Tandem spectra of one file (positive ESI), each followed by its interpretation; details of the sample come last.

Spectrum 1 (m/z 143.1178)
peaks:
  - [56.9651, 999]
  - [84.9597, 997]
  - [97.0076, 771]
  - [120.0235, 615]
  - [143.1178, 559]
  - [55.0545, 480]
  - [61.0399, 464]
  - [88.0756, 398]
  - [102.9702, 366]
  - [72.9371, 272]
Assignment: Tentative composition C7H15N2O+. This spectrum alone may not be enough to confirm it. Much of the strong signal is not assigned to this ion. Eluted at 365 s.

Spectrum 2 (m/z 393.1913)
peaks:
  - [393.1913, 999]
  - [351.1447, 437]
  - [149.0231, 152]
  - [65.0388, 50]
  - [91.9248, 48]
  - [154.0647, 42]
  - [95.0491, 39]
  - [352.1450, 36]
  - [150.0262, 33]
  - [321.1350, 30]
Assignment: Formula candidates: C22H25N4O3+ (score 0.47, explains 67%). Mass differences fit C3H6 to 351.1447. By mass alone: 95.0491 C6H7O+, 65.0388 C5H5+. Eluted at 377 s.

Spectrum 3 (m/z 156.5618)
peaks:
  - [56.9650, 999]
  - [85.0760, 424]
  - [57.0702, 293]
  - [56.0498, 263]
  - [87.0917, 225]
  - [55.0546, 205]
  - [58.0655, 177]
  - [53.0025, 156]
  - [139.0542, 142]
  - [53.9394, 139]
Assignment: No confident match or formula. Eluted at 393 s.

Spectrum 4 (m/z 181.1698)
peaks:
  - [181.1699, 999, "C11H21N2+ precursor"]
  - [70.0652, 497, "C4H8N+"]
  - [55.0546, 246, "C4H7+"]
  - [176.9801, 168]
  - [99.0918, 164, "C5H11N2+ (loss of C6H10)"]
  - [95.0491, 146]
  - [56.9652, 97]
  - [116.9662, 81]
  - [81.0698, 74, "C6H9+"]
  - [67.0541, 70, "C5H7+"]
Assignment: Ion C11H21N2+, likely [M+H]+ of C11H20N2; structure open. Eluted at 395 s.

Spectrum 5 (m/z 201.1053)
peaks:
  - [128.0528, 999, "C6H10NS+ (loss of C3H7NO)"]
  - [201.1059, 692, "C9H17N2OS+ precursor"]
  - [69.0699, 503, "C5H9+"]
  - [71.9903, 238, "C2H2NS+"]
  - [55.9347, 195]
  - [95.0493, 67, "C6H7O+"]
  - [72.9372, 55]
  - [114.0552, 51]
  - [56.9650, 41]
  - [129.0561, 38]
Assignment: Tentative composition C9H17N2OS+. Eluted at 400 s.
Candidates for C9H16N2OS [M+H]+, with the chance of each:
  CN(C)C(=O)C(=S)N1CCCCC1 (in silico): 0.13
  N-(piperidine-1-carbothioyl)propanamide, CCC(=O)NC(=S)N1CCCCC1: 0.08
  not listed: 0.79

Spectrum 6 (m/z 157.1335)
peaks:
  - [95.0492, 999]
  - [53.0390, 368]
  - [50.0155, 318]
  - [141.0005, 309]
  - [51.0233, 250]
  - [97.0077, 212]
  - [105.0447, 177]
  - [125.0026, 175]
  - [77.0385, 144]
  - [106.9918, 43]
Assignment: Composition C8H17N2O+; not identified further. This ion alone may not settle the call. Much of the strong signal is not assigned to this ion. Eluted at 404 s.

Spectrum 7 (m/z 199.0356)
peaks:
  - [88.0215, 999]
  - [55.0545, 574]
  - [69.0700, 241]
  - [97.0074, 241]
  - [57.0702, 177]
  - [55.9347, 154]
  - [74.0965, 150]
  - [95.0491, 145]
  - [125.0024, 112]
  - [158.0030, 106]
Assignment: Formula candidates: C8H11N2S2+ (score 0.31, explains 55%). By mass alone: 95.0491 C6H7O+, 57.0702 C4H9+, 55.0545 C4H7+. Eluted at 428 s.

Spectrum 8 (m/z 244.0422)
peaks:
  - [108.0443, 999, "C6H6NO+"]
  - [80.0494, 357, "C5H6N+"]
  - [199.0447, 188, "C12H9NS+•"]
  - [244.0417, 161, "C13H10NO2S+ precursor"]
  - [167.0726, 85]
  - [139.0544, 64, "C11H7+"]
  - [196.0757, 61, "C13H10NO+ (loss of OS)"]
  - [109.0477, 48]
  - [200.0508, 47]
  - [65.0262, 38]
Assignment: Ion C13H10NO2S+, likely [M+H]+ of C13H9NO2S; structure open. Eluted at 445 s.

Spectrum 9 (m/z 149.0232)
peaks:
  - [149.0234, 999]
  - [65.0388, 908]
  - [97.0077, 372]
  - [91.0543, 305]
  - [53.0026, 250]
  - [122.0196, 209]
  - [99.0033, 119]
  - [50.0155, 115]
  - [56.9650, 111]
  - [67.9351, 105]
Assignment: Composition C8H5O3+; not identified further. Eluted at 452 s.

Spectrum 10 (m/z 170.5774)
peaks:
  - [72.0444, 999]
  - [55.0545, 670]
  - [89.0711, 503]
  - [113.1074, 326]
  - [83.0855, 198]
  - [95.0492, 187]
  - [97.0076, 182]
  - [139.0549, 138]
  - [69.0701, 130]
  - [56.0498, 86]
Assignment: Unassigned. Eluted at 455 s.

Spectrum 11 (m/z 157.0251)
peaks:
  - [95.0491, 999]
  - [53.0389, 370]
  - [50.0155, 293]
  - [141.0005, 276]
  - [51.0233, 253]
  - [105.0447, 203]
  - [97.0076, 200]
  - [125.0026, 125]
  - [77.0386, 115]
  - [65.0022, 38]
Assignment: By mass alone: 77.0386 C6H5+, 53.0389 C4H5+, 51.0233 C4H3+. Eluted at 456 s.

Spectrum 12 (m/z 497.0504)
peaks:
  - [321.0184, 999, "C15H11Cl2N2O2+"]
  - [303.0082, 527, "C15H9Cl2N2O+"]
  - [275.0144, 409, "C14H9Cl2N2+"]
  - [184.0732, 264]
  - [104.1067, 243]
  - [322.0220, 146]
  - [86.0964, 72, "C5H12N+"]
  - [98.9840, 68, "CH4ClO3+"]
  - [163.0059, 65, "C8H4ClN2+"]
  - [205.0757, 54, "C14H9N2+"]
Assignment: Likely O=C1Nc2ccc(Cl)cc2C(c2ccccc2Cl)=NC1OC1OC(C(=O)O)C(O)C(O)C1O or a close isomer (C21H18Cl2N2O8, [M+H]+). Eluted at 458 s.
Candidates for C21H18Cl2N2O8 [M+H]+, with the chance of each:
  O=C1Nc2ccc(Cl)cc2C(c2ccccc2Cl)=NC1OC1OC(C(=O)O)C(O)C(O)C1O: 0.76
  not listed: 0.24

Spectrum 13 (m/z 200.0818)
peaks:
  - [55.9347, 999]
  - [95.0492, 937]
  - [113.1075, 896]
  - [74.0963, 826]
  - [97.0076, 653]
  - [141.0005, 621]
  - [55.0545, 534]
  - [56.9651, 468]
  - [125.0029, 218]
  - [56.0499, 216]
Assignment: By mass alone: 95.0492 C6H7O+, 74.0963 C4H12N+, 56.0499 C3H6N+. Eluted at 464 s.

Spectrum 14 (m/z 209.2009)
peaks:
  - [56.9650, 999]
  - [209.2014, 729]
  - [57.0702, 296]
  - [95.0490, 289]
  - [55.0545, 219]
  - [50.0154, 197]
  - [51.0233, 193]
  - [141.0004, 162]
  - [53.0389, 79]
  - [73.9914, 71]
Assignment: Tentative composition C13H25N2+. This spectrum alone may not be enough to confirm it. Eluted at 467 s.

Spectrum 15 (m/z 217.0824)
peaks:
  - [95.0491, 999, "C6H7O+"]
  - [51.0233, 551, "C4H3+"]
  - [142.9960, 543]
  - [160.0221, 529]
  - [128.0527, 411]
  - [50.0155, 383, "C4H2+•"]
  - [53.0389, 369, "C4H5+"]
  - [217.0829, 351, "C11H14NaO3+ precursor"]
  - [88.0216, 240]
  - [96.0526, 205]
Assignment: Tentative composition C11H14NaO3+. This ion alone may not settle the call. Eluted at 491 s.

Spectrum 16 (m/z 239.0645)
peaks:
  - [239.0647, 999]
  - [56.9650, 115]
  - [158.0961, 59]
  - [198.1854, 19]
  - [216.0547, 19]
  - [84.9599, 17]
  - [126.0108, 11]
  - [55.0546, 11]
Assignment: By mass alone: 55.0546 C4H7+. Eluted at 491 s.

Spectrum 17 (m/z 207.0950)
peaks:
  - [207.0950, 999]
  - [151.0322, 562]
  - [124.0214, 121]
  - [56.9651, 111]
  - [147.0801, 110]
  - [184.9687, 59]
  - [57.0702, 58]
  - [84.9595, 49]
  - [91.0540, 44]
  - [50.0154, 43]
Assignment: Formula candidates: C11H15N2S+ (score 0.42, explains 47%). Mass differences fit C4H8 to 151.0322. By mass alone: 91.0540 C7H7+. Eluted at 500 s.

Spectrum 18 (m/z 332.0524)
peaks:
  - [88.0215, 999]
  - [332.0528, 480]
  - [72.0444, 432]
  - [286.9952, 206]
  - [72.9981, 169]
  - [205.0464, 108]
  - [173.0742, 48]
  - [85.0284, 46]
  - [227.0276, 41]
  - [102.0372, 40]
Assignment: Formula candidates: C15H14N3O2S2+ (score 0.12, explains 80%). Mass differences fit C2H7N to 286.9952. By mass alone: 72.0444 C3H6NO+. Eluted at 503 s.

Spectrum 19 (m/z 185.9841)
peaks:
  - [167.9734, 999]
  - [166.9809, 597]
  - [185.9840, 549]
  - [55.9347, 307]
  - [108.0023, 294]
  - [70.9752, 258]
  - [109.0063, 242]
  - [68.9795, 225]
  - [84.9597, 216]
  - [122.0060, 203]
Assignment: Mass differences fit H2O to 167.9734. Eluted at 503 s.

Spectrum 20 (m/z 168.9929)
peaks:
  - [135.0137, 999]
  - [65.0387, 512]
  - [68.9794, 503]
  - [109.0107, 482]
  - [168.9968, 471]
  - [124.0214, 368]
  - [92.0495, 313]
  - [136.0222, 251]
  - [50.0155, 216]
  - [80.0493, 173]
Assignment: No annotation. Eluted at 504 s.

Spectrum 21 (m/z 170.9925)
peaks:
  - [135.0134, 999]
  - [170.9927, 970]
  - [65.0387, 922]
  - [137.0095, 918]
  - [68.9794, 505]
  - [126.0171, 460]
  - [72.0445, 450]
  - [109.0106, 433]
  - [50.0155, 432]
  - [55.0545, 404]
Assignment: Unknown. Eluted at 504 s.

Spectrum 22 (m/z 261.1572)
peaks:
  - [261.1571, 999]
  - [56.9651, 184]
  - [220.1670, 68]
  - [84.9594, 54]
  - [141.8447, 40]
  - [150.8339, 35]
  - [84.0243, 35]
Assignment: Composition C13H22N2NaO2+; not identified further. This ion alone may not settle the call. Eluted at 512 s.

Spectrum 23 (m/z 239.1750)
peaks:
  - [112.0757, 999, "C6H10NO+"]
  - [157.0971, 722, "C7H13N2O2+ (loss of C6H10)"]
  - [69.0700, 299, "C5H9+"]
  - [55.0546, 239, "C4H7+"]
  - [56.9651, 233]
  - [239.1770, 224, "C13H23N2O2+ precursor"]
  - [83.0853, 199, "C6H11+"]
  - [158.1002, 36]
  - [198.1854, 35]
  - [225.7893, 32]
Assignment: [M+H]+ of C13H22N2O2; best candidate, uncertain: N-cyclohexyl-2-oxo-2-piperidin-1-ylacetamide, O=C(NC1CCCCC1)C(=O)N1CCCCC1. Eluted at 512 s.
Candidates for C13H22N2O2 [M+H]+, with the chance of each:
  N-cyclohexyl-2-oxo-2-piperidin-1-ylacetamide, O=C(NC1CCCCC1)C(=O)N1CCCCC1: 0.65
  not listed: 0.35

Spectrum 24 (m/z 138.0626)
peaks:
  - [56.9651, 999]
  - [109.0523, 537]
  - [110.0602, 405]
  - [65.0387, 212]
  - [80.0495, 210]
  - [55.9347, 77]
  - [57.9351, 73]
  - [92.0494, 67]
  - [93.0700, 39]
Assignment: No confident match or formula. Eluted at 515 s.

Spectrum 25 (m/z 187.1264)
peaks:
  - [56.9651, 999]
  - [88.0215, 750, "C3H6NS+ (loss of C6H13N)"]
  - [57.0702, 606, "C4H9+"]
  - [55.0546, 261, "C4H7+"]
  - [187.1270, 201, "C9H19N2S+ precursor"]
  - [55.9347, 172]
  - [83.0855, 142, "C6H11+"]
  - [73.9914, 129]
  - [50.0155, 88]
  - [90.9476, 78]
Assignment: Tentative composition C9H19N2S+. This spectrum alone may not be enough to confirm it. Eluted at 536 s.

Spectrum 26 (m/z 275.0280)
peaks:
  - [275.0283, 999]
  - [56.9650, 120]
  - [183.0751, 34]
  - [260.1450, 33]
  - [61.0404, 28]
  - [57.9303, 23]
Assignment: Composition C11H12N2NaOS2+; not identified further. This ion alone may not settle the call. Eluted at 551 s.

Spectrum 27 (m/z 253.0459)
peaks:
  - [207.9884, 999, "C9H6NOS2+ (loss of C2H7N)"]
  - [179.9937, 520, "C8H6NS2+ (loss of C3H7NO)"]
  - [58.0655, 148, "C3H8N+"]
  - [208.9916, 114]
  - [136.0216, 105, "C7H6NS+"]
  - [55.9347, 100]
  - [65.0388, 82, "C5H5+"]
  - [68.9795, 79, "C3HS+"]
  - [253.0460, 71, "C11H13N2OS2+ precursor"]
  - [51.0234, 41, "C4H3+"]
Assignment: [M+H]+ of C11H12N2OS2; best candidate, uncertain: 2-(1,3-benzothiazol-2-ylsulfanyl)-N,N-dimethylacetamide, CN(C)C(=O)CSc1nc2ccccc2s1. Eluted at 551 s.
Candidates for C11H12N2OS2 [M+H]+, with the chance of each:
  2-(1,3-benzothiazol-2-ylsulfanyl)-N,N-dimethylacetamide, CN(C)C(=O)CSc1nc2ccccc2s1: 0.60
  not listed: 0.40

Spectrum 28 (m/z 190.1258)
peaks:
  - [190.1259, 999, "C9H20NOS+ precursor"]
  - [57.0702, 248, "C4H9+"]
  - [78.0009, 240, "CH4NOS+"]
  - [134.0635, 150, "C5H12NOS+ (loss of C4H8)"]
  - [59.9904, 116, "CH2NS+"]
  - [53.0025, 56, "C3HO+"]
  - [74.9997, 54]
  - [56.9650, 45]
  - [86.0963, 27, "C5H12N+"]
  - [50.9902, 26, "H3OS+"]
Assignment: Ion C9H20NOS+, likely [M+H]+ of C9H19NOS; structure open. Eluted at 553 s.

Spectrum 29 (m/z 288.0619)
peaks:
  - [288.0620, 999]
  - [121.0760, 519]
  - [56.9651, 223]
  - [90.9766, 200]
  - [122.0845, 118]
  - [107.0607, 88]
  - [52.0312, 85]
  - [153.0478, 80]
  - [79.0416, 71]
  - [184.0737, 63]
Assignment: By mass alone: 107.0607 C6H7N2+. Eluted at 560 s.

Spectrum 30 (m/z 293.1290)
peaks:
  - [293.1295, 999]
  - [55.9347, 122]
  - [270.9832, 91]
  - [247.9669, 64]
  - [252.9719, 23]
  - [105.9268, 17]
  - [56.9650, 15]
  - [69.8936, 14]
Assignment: Tentative composition C13H22N2NaO2S+. This ion alone may not settle the call. Eluted at 562 s.

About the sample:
Organism or sample type: Homo sapiens
Acquired on: Q Exactive
Material: plasma
Clinical group: first episode psychosis
Data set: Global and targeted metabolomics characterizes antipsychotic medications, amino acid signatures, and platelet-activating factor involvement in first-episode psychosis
